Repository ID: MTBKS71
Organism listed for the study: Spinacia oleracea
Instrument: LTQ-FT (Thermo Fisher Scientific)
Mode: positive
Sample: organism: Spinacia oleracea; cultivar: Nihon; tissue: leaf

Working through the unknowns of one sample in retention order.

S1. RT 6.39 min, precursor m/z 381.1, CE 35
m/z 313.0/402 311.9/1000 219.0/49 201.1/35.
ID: Likely inorganic or metal-containing ion. A better scan would help confirm this. Confidence 0.78.

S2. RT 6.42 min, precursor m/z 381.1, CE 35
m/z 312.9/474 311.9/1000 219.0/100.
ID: Likely inorganic or metal-containing ion. A better scan would help confirm this. Confidence 0.78.

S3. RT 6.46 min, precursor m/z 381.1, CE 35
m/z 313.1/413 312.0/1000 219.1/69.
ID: Likely inorganic or metal-containing ion. A better scan would help confirm this. Confidence 0.78.

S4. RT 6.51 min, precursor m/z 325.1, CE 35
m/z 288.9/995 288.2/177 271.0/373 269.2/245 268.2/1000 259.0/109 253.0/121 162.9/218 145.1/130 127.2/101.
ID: Best ion formula, uncertain: C12H21O10+. The call may need more than this one scan.

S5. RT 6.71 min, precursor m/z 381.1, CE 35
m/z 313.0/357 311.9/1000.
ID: Likely inorganic or metal-containing ion. A better scan would help confirm this. Confidence 0.78.

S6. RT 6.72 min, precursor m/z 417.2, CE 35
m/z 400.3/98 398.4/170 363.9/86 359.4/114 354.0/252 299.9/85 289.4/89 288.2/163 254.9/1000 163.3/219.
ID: Best ion formula, uncertain: C19H31O6P2+. The call may need more than this one scan.

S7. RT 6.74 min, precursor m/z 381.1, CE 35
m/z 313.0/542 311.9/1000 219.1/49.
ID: Likely inorganic or metal-containing ion. A better scan would help confirm this. Confidence 0.78.

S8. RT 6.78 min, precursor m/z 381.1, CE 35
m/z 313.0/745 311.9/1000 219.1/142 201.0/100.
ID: Likely inorganic or metal-containing ion. A better scan would help confirm this. Confidence 0.78.

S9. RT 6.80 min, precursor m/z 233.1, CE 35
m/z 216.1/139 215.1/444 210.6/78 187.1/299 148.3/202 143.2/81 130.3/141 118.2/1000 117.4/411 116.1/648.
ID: Best ion formula, uncertain: C10H21N2O4+. The call may need more than this one scan.

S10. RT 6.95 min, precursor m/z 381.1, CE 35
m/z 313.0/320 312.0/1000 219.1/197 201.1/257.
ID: Likely inorganic or metal-containing ion. A better scan would help confirm this. Confidence 0.78.

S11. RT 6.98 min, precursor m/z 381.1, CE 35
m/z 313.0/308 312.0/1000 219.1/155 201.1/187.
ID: Likely inorganic or metal-containing ion. A better scan would help confirm this. Confidence 0.78.

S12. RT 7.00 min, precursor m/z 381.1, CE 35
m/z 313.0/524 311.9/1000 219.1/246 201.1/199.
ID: Likely inorganic or metal-containing ion. A better scan would help confirm this. Confidence 0.78.

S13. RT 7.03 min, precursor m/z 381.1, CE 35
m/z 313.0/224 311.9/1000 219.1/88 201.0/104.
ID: Likely inorganic or metal-containing ion. A better scan would help confirm this. Confidence 0.78.

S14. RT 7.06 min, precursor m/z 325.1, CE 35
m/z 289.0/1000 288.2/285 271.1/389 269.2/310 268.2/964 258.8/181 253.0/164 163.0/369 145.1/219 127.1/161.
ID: Best ion formula, uncertain: C12H21O10+. The call may need more than this one scan.

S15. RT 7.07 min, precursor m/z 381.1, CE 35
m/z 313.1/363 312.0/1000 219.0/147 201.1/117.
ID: Likely inorganic or metal-containing ion. A better scan would help confirm this. Confidence 0.78.
